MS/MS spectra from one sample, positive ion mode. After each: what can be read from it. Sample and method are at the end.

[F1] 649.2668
408.210 100 C24H30N3OS+
409.213 24
254.063 23 C15H12NOS+
380.179 6 C22H26N3OS+
Call: [M+H]+ of C38H40N4O2S2; best candidate, uncertain: Cc1ccc(NCCCN2CCN(CCCNc3ccc(C)c4sc5ccccc5c(=O)c34)CC2)c2c(=O)c3ccccc3sc12. (p = 0.66).
Structure candidates for C38H40N4O2S2 [M+H]+, most likely first: Cc1ccc(NCCCN2CCN(CCCNc3ccc(C)c4sc5ccccc5c(=O)c34)CC2)c2c(=O)c3ccccc3sc12: 0.66 | none of these: 0.34

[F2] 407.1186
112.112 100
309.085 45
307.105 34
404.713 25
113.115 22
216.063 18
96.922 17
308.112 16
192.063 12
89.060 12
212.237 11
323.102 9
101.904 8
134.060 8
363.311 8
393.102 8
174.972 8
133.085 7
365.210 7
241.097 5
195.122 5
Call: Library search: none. No confident formula. Fragments with one fitting formula: 133.085 C6H13O3+, 112.112 C7H14N+, 89.060 C4H9O2+.

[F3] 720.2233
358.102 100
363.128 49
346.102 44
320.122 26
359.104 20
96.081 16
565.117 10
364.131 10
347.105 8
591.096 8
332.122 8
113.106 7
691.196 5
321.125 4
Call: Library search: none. No confident formula. Fragments with one fitting formula: 96.081 C6H10N+.
